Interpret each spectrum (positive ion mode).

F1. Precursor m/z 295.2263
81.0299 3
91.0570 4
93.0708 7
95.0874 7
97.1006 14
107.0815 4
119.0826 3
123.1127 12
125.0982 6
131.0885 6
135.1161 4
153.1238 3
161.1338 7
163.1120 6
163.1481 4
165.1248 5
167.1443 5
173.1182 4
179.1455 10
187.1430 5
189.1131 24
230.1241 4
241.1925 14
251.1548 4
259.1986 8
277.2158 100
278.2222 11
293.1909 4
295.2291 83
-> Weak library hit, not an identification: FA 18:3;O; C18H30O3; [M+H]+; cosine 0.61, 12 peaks. Tentative formulas, best first: C18H31O3+ (38% of fragment height). Top candidate: [M+H]+ of C18H30O3. Assuming C18H31O3+: fragments: 277.2158 C18H29O2+, 173.1182 C9H17O3+, 163.1120 C11H15O+, 97.1006 C7H13+, 93.0708 C7H9+. Mass differences fit H2O to 277.2158. It comes off at 4.1 min.

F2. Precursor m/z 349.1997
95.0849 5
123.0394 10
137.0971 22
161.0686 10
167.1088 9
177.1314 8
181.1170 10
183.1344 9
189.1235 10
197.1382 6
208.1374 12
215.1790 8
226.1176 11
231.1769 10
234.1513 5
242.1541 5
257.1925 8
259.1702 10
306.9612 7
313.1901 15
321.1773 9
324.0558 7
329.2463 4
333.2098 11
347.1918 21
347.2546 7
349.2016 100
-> Ion formula probably C20H29O5+. It comes off at 4.1 min.

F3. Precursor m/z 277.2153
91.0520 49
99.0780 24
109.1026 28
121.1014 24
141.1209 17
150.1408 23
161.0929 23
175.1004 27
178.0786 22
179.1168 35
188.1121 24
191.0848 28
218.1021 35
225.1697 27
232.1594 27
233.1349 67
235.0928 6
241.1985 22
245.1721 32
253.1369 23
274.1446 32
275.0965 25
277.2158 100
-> Ion formula probably C18H29O2+. This scan alone may not settle the call. Much of the strong signal is not assigned to this ion. It comes off at 4.2 min.

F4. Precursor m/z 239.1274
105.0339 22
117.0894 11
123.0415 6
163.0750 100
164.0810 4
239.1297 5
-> Likely formula C13H18O4 ([M+H]+, ion C13H19O4+). Class: Benzene and substituted derivatives. This scan alone may not settle the call. It comes off at 4.1 min.
Assigned peaks: 105.0339 = C7H5O+ | 163.0750 = C10H11O2+ (C3H8O2 lost) | 239.1297 = C13H19O4+ precursor
Ranked candidates for C13H18O4 [M+H]+: 1-(2-hydroxypropoxy)propan-2-yl benzoate, CC(O)COCC(C)OC(=O)c1ccccc1, p=0.16 | 1-(1-hydroxypropan-2-yloxy)propan-2-yl benzoate, CC(CO)OCC(C)OC(=O)c1ccccc1, p=0.05 | 2-(2-hydroxypropoxy)propyl benzoate, CC(O)COC(C)COC(=O)c1ccccc1, p=0.03 | 3-(3-hydroxypropoxy)propyl benzoate, O=C(OCCCOCCCO)c1ccccc1, p=0.03 | something else, p=0.73

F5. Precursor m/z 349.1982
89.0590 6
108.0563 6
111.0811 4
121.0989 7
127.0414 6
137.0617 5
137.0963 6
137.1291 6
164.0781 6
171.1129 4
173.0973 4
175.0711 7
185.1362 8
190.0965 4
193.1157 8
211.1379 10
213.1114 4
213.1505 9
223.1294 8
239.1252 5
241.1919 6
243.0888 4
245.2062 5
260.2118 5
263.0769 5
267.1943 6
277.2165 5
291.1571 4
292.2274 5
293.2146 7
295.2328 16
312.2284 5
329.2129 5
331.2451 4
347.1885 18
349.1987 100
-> Ion formula probably C20H29O5+. This scan alone may not settle the call. It comes off at 4.1 min.

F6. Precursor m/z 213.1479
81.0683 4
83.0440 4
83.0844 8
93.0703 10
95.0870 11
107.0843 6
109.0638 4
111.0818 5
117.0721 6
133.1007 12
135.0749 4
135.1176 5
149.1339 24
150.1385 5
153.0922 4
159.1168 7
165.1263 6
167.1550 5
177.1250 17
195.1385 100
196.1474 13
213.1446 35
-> Likely formula C12H20O3 ([M+H]+, ion C12H21O3+). This scan alone may not settle the call. It comes off at 4.2 min.
Assigned peaks: 83.0844 = C6H11+ | 93.0703 = C7H9+ | 107.0843 = C8H11+ | 133.1007 = C10H13+ (C2H8O3 lost) | 135.1176 = C10H15+ (C2H6O3 lost) | 159.1168 = C12H15+ (3 H2O lost) | 165.1263 = C11H17O+ (CH4O2 lost) | 195.1385 = C12H19O2+ (H2O lost)

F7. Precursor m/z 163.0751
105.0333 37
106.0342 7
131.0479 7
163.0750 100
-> Ion formula probably C10H11O2+. May be an in-source fragment. It comes off at 4.0 min.
Assigned peaks: 105.0333 = C7H5O+ (C3H6O lost) | 131.0479 = C9H7O+ (CH4O lost) | 163.0750 = C10H11O2+ precursor

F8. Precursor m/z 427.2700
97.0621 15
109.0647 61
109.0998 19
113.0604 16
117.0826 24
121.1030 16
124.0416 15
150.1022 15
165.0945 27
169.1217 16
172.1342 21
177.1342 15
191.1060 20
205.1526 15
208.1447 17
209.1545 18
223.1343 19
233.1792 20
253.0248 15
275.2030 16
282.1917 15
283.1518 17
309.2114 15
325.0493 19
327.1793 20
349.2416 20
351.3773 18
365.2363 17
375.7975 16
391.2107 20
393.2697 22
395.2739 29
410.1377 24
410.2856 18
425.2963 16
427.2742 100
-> Low-mass fragments fit 172.1342 C9H18NO2+, 113.0604 C6H9O2+. It comes off at 4.0 min.

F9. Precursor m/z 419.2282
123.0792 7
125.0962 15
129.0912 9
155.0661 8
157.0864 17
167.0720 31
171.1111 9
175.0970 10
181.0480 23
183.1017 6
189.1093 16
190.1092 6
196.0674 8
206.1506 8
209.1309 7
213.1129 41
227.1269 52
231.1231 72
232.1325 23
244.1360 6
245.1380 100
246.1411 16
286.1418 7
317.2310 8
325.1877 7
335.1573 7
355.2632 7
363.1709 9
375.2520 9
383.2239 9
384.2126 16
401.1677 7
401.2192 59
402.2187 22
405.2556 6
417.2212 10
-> Ion formula probably C20H35O9+. It comes off at 4.1 min.
Assigned peaks: 123.0792 = C8H11O+ | 125.0962 = C8H13O+ | 129.0912 = C7H13O2+ | 157.0864 = C8H13O3+ | 175.0970 = C8H15O4+ | 181.0480 = C9H9O4+ | 183.1017 = C10H15O3+ | 209.1309 = C16H17+ | 213.1129 = C11H17O4+ | 227.1269 = C12H19O4+ | 231.1231 = C11H19O5+ | 245.1380 = C12H21O5+ | 317.2310 = C17H33O5+ | 325.1877 = C14H29O8+ (C6H6O lost) | 401.2192 = C20H33O8+ (H2O lost)

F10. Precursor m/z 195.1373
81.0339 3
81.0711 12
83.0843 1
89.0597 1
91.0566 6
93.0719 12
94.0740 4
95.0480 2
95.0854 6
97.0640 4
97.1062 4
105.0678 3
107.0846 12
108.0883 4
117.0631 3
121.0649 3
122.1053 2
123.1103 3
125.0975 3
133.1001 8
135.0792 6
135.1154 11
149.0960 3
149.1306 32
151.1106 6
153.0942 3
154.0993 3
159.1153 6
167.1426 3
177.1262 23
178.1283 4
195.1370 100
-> Composition C12H19O2+; not identified further. It comes off at 4.2 min.
Assigned peaks: 81.0339 = C5H5O+ | 81.0711 = C6H9+ | 83.0843 = C6H11+ | 95.0480 = C6H7O+ | 95.0854 = C7H11+ | 97.0640 = C6H9O+ (C6H10O lost) | 107.0846 = C8H11+ (C4H8O2 lost) | 121.0649 = C8H9O+ (C4H10O lost) | 133.1001 = C10H13+ (C2H6O2 lost) | 135.0792 = C9H11O+ (C3H8O lost) | 135.1154 = C10H15+ (C2H4O2 lost) | 149.0960 = C10H13O+ (C2H6O lost) | 151.1106 = C10H15O+ (C2H4O lost) | 159.1153 = C12H15+ (2 H2O lost) | 167.1426 = C11H19O+ (CO lost) | 177.1262 = C12H17O+ (H2O lost) | 195.1370 = C12H19O2+ precursor

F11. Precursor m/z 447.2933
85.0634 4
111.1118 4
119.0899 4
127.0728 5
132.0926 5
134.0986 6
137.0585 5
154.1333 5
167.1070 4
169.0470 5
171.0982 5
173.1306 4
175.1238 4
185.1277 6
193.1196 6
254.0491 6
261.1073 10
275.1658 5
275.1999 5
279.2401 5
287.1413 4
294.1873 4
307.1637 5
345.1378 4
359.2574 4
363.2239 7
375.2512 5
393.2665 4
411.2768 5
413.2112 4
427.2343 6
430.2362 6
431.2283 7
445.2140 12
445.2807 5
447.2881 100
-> Ion formula probably C21H44NaO8+. This ion alone may not settle the call. It comes off at 4.1 min.

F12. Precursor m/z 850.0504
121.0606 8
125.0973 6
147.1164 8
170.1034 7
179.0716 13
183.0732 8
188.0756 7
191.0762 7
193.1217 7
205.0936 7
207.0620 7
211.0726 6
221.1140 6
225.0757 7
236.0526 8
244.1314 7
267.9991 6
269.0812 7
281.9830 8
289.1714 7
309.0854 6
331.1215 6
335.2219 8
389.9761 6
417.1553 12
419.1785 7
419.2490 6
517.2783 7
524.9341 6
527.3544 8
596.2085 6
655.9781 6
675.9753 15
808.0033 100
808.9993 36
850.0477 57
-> Mass differences fit C3H6 to 808.0033. Low-mass fragments fit 147.1164 C11H15+. It comes off at 4.2 min.

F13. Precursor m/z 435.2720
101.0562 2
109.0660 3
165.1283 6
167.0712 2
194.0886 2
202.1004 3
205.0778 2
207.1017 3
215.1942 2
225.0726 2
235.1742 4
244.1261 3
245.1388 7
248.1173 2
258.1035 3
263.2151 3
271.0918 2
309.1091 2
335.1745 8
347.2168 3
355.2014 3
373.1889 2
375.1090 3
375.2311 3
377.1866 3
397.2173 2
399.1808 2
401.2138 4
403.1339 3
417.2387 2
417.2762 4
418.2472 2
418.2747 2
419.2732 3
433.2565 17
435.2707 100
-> Mass differences fit NH3 to 418.2472. Low-mass fragments fit 165.1283 C11H17O+. It comes off at 4.1 min.

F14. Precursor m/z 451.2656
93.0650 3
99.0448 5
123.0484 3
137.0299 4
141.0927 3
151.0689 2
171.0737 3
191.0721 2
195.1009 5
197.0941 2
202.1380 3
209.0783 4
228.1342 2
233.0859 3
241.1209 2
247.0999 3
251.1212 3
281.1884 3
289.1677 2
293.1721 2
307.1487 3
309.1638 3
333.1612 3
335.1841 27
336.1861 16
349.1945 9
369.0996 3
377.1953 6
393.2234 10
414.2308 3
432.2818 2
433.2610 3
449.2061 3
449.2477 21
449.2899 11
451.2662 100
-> Ion formula probably C23H40NaO7+. It comes off at 4.0 min.

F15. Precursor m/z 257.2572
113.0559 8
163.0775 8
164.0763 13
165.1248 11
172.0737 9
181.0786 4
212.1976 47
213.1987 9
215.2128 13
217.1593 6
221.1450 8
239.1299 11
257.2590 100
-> Composition C15H33N2O+; not identified further. This scan alone may not settle the call. It comes off at 4.1 min.

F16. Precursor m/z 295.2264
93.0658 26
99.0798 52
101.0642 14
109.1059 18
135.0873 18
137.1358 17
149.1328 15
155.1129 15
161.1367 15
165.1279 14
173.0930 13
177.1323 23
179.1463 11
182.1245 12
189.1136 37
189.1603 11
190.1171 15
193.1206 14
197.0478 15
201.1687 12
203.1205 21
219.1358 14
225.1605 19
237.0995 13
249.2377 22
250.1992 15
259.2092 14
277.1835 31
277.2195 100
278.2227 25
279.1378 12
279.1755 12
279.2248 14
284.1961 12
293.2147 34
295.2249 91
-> Ion formula probably C18H31O3+. Much of the strong signal is not assigned to this ion. It comes off at 4.2 min.

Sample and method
Organism: Homo sapiens
MS platform: maXis
Preparation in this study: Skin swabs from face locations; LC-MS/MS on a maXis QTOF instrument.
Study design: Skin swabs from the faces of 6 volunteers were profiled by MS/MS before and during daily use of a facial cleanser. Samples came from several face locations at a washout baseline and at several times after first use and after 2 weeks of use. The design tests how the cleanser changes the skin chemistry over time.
Treatment: Colgate facial cleanser
Material: facial skin swab
Time: day 1, 24 hours after first use
Data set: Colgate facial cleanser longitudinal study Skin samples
